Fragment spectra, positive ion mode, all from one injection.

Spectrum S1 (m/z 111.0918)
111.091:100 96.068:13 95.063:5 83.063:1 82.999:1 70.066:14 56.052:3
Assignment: Best ion formula, uncertain: C6H11N2+. This spectrum alone may not be enough to confirm it. Retention 0.1 min.

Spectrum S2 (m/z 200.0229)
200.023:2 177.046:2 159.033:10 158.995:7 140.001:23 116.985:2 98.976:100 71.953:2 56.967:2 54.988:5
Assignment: Likely calcium adduct ion: CaC6H10NO4+. Confidence 0.80. Retention 0.1 min.

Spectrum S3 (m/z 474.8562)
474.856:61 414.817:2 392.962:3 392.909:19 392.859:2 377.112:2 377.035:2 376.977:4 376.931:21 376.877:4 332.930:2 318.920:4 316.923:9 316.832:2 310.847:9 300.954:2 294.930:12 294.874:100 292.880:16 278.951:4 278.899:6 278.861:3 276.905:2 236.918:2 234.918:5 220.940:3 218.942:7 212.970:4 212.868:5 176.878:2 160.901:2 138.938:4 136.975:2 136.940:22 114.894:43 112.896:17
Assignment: Likely inorganic or metal-containing ion. Confidence 0.80. Retention 0.4 min.

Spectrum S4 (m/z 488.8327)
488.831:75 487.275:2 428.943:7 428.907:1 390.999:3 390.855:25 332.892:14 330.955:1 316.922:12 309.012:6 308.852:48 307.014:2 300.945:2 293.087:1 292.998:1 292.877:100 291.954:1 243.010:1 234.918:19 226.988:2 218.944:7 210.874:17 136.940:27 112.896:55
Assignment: Likely inorganic or metal-containing ion. Confidence 0.80. Retention 0.4 min.

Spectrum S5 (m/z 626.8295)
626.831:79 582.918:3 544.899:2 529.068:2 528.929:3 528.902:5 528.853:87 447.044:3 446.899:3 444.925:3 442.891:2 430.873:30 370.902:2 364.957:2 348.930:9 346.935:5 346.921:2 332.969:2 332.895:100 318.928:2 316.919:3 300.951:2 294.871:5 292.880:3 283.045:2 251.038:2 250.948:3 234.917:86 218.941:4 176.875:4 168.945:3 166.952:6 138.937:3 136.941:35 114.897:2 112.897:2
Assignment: Likely inorganic or metal-containing ion. Confidence 0.80. Retention 0.4 min.

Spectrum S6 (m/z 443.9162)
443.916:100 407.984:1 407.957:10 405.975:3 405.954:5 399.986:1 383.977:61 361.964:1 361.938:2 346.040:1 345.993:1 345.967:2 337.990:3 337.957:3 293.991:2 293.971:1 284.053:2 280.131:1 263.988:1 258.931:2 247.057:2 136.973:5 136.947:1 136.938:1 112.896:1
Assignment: Likely inorganic or metal-containing ion. Confidence 0.80. Retention 0.5 min.

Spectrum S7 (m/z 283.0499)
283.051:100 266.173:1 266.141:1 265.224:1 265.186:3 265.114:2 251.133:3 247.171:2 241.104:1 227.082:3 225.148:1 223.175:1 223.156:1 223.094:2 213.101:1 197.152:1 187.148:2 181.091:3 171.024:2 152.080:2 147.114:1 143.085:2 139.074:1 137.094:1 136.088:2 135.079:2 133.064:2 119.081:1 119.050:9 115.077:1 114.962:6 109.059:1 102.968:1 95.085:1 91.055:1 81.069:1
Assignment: Fragments with one fitting formula: 95.085 C7H11+. Formula: undetermined. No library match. Retention 0.5 min.

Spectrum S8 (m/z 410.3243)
410.329:36[C24H44NO4+ (precursor)] 393.308:5 375.289:14[C24H39O3+ loss of H2O + NH3] 357.279:100[C24H37O2+ loss of 2 H2O + NH3] 339.271:10 321.255:3 275.198:2 261.184:1 247.171:2 243.213:2 229.196:2 229.159:1 221.157:1 215.178:3 203.179:1 201.164:2 195.129:4 189.161:2 177.120:1 175.147:2 163.146:1 161.134:2 149.129:1 147.115:2 135.116:1
Assignment: Tentatively Deoxycholic acid, CC(CCC(=O)O)C1CCC2C3CCC4CC(O)CCC4(C)C3CC(O)C12C or a related isomer (C24H40O4, [M+NH4]+). This scan alone may not settle the call. Confidence 0.69. Retention 0.7 min.
Possible structures for C24H40O4 [M+NH4]+ (probability): Deoxycholic acid, CC(CCC(=O)O)C1CCC2C3CCC4CC(O)CCC4(C)C3CC(O)C12C (0.30) | ChenoDeoxyCholic acid, CC(CCC(=O)O)C1CCC2C3C(O)CC4CC(O)CCC4(C)C3CCC12C (0.06) | Hyodeoxycholic acid, CC(CCC(=O)O)C1CCC2C3CC(O)C4CC(O)CCC4(C)C3CCC12C (0.06) | CC(CCC(=O)O)C1CCC2C3CCC4CC(O)CCC4(C)C3C(O)CC12C (0.04) | 1beta,3alpha-Dihydroxy-5beta-cholan-24-oic Acid, CC(CCC(=O)O)C1CCC2C3CCC4CC(O)CC(O)C4(C)C3CCC12C (0.03) | something else (0.51)

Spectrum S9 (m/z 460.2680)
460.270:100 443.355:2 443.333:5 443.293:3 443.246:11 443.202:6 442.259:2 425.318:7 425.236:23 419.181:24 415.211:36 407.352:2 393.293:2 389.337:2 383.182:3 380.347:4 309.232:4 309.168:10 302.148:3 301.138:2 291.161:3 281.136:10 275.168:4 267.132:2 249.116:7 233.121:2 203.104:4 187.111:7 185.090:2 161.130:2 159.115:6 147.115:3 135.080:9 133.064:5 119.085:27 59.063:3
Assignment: Best ion formula, uncertain: C26H38NO6+. This scan alone may not settle the call. Retention 1.1 min.

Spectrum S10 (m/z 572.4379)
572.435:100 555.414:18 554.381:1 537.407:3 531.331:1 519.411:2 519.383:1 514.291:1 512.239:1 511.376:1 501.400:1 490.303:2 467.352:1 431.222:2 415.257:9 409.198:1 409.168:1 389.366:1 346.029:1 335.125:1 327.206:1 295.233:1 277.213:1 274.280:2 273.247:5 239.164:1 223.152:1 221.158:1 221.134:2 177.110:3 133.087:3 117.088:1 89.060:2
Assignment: Fragments with one fitting formula: 133.087 C6H13O3+, 89.060 C4H9O2+. Possible markers: 133.087 (polyethylene glycol unit). Formula: undetermined. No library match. Retention 1.1 min.

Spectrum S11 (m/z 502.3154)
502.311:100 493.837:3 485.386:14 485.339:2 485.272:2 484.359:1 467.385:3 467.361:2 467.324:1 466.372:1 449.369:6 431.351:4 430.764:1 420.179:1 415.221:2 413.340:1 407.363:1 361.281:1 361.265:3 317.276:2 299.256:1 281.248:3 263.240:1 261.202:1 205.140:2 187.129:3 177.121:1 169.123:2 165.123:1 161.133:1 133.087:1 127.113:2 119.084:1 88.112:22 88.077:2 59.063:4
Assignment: Fragments with one fitting formula: 169.123 C10H17O2+, 165.123 C6H17N2O3+, 88.112 C5H14N+. Formula: undetermined. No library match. Retention 1.1 min.

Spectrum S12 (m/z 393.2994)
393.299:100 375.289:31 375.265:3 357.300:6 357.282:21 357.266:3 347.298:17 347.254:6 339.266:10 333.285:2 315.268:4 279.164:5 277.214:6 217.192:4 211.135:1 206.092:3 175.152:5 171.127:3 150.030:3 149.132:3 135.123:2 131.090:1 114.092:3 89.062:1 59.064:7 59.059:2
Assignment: Best ion formula, uncertain: C24H41O4+. Retention 1.2 min.

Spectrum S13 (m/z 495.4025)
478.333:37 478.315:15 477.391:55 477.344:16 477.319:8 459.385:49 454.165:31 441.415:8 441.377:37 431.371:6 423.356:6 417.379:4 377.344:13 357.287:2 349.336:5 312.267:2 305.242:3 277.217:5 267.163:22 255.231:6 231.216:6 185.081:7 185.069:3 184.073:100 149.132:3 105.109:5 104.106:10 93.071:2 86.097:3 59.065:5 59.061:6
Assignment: Losses from the precursor: H2O to 477.391. Fragments with one fitting formula: 104.106 C5H14NO+, 59.061 C2H7N2+. Formula: undetermined. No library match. Retention 1.5 min.

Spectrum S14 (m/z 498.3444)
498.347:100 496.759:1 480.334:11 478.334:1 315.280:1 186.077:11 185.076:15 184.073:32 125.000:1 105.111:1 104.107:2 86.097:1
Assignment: Best ion formula, uncertain: C24H51NO7P+. What was isolated is the M+2 isotope of that ion. Retention 1.5 min.

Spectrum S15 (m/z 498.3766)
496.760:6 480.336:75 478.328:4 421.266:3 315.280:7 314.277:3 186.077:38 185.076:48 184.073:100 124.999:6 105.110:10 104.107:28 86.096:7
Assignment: Fragments with one fitting formula: 104.107 C5H14NO+, 86.096 C5H12N+. Possible markers: 104.107 (choline). Formula: undetermined. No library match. Retention 1.7 min.

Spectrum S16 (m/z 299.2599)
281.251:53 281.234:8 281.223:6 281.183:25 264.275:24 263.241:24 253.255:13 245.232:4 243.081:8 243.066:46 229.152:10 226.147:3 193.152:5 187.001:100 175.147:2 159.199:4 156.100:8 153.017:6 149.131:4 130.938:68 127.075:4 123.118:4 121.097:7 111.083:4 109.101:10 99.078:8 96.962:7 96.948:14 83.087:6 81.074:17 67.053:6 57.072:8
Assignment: Losses from the precursor: CH2O2 to 253.255. Fragments with one fitting formula: 109.101 C8H13+. Formula: undetermined. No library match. Retention 1.9 min.

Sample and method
Sample: method: reversed-phase LC-MS positive mode QTOF; run type: pooled QC
Project: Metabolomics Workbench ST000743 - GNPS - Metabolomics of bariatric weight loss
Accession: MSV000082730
